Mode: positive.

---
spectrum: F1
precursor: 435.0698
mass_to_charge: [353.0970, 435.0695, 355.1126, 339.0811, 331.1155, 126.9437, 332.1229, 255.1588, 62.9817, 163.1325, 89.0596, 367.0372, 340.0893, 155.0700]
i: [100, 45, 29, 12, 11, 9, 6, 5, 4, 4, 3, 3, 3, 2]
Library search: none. Formula candidates: C22H20NaO4S2+ (67% of fragment height). Losses from the precursor: SO3 to 355.1126. Energy setting: 25.

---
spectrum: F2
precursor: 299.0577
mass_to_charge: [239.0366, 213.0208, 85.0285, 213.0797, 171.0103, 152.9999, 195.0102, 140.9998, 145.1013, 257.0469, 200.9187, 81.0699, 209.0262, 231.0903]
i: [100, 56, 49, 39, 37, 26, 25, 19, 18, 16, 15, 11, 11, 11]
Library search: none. No confident formula. Losses from the precursor: C2H2O to 257.0469, C2H4O2 to 239.0366, C6H10O4 to 152.9999. Small ions: 145.1013 C11H13+, 85.0285 C4H5O2+, 81.0699 C6H9+. Energy setting: 40.

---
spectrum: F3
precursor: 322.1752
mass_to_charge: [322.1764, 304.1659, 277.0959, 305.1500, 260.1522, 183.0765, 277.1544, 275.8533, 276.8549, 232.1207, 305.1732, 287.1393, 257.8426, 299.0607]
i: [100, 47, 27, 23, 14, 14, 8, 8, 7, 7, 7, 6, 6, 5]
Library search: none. No confident formula. Losses from the precursor: H2O to 304.1659, H2O + NH3 to 287.1393, CH3NO to 277.1544. Energy setting: 20.

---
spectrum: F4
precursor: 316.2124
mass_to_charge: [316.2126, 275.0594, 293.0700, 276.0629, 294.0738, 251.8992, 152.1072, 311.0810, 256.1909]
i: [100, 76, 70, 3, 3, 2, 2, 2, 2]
The ion is C16H30NO5+. This scan alone may not settle the call. Much of the strong signal is not assigned to this ion. Energy setting: 15.

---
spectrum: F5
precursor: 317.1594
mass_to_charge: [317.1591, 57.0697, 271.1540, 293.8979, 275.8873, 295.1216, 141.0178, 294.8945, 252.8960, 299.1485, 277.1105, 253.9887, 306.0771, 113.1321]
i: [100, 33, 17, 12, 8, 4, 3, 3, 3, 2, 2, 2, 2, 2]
assignment: ["precursor", "C4H9+", "C14H23O5+ loss of CH2O2", null, null, null, "C6H5O4+ loss of C9H20O3", null, null, "C15H23O6+ loss of H2O", null, null, null, "C8H17+"]
Tentative composition C15H25O7+. This scan alone may not settle the call. Energy setting: 10.

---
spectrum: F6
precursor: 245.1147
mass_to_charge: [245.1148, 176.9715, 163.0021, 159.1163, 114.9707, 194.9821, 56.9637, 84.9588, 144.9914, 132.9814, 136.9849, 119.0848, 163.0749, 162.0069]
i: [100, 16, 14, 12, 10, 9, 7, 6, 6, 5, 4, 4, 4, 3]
The ion is C13H18NaO3+. May be an in-source fragment. Energy setting: 25.

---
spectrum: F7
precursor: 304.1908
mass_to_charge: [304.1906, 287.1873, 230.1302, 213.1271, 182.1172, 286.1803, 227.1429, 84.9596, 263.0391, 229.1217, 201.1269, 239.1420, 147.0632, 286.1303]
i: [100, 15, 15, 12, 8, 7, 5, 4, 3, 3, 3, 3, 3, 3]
assignment: ["precursor", null, "C15H18O2+•", "C15H17O+ loss of C3H9NO2", "C10H16NO2+ loss of C8H10O", "C18H24NO2+ loss of H2O", "C16H19O+ loss of C2H7NO2", null, null, "C15H17O2+ loss of C3H9NO", "C14H17O+ loss of C4H9NO2", null, null, null]
Tentative composition C18H26NO3+. Energy setting: 30.

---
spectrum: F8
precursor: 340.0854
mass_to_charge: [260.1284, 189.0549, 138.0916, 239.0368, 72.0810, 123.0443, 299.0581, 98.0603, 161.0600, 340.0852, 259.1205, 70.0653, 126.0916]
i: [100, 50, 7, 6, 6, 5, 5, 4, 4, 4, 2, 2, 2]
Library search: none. Formula candidates: C15H18NO6S+ (92% of fragment height). Top candidate: [M+H]+ of C15H17NO6S. If C15H18NO6S+: fragments: 299.0581 C13H15O6S+, 260.1284 C15H18NO3+, 239.0368 C11H11O4S+, 189.0549 C11H9O3+, 161.0600 C10H9O2+, 138.0916 C8H12NO+, 123.0443 C7H7O2+, 98.0603 C5H8NO+, 72.0810 C4H10N+. Losses from the precursor: SO3 to 260.1284. Energy setting: 30.

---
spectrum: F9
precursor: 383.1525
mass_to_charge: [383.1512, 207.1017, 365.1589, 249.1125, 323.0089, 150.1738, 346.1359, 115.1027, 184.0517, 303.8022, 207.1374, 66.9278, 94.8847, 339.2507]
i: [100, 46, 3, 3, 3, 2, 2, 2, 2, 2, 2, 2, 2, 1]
Tentative composition C19H25O8+. The selected precursor is its M+2 isotope peak. Energy setting: 10.

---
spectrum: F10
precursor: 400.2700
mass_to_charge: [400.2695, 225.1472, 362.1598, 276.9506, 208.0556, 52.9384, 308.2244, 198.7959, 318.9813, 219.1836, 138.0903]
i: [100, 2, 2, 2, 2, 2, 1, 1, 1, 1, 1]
Tentative composition C21H38NO6+. This scan alone may not settle the call. Energy setting: 10.

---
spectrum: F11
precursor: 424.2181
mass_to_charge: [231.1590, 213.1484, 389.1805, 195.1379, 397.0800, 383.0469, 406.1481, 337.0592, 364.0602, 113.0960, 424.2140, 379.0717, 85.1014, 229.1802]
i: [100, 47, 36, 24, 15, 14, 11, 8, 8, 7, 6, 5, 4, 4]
assignment: ["C12H23O4+ loss of C6H11NO6", "C12H21O3+", "C18H29O9+ loss of H2O + NH3", "C12H19O2+", null, null, null, null, null, "C7H13O+", "precursor", null, "C6H13+", "C13H25O3+ loss of C5H9NO7"]
Tentative composition C18H34NO10+. Energy setting: 10.

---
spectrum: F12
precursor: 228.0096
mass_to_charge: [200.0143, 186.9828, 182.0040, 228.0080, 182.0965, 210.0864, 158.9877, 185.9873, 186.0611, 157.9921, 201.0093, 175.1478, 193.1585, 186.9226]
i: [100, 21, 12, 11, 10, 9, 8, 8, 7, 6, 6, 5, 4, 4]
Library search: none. No confident formula. Losses from the precursor: CO to 200.0143, CH2O2 to 182.0040. Energy setting: 15.

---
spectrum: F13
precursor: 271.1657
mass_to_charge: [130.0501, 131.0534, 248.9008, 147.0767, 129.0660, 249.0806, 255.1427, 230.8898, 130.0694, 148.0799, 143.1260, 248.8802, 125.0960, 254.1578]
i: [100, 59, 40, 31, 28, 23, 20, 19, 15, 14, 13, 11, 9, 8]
Likely formula C13H22N2O4 ([M+H]+, ion C13H23N2O4+). Much of the strong signal is not assigned to this ion. Energy setting: 15.

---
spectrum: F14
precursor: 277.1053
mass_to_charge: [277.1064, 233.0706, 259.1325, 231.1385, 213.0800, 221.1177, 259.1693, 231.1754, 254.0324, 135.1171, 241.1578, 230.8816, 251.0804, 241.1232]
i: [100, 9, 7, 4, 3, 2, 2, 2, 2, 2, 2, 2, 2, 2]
The ion is C10H22KO6+. Another ion of the same compound would help confirm this. Energy setting: 15.

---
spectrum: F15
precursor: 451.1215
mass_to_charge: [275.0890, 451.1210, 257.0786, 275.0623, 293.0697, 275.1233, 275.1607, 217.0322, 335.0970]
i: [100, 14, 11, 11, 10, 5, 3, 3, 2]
assignment: ["C13H16NaO5+ loss of C6H8O6", "precursor", "C13H14NaO4+ loss of C6H10O7", "C7H15O11+ loss of C12H9Na", null, null, null, null, null]
Tentative composition C19H24NaO11+. Energy setting: 15.

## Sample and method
Source given for the study: Homo sapiens
Project: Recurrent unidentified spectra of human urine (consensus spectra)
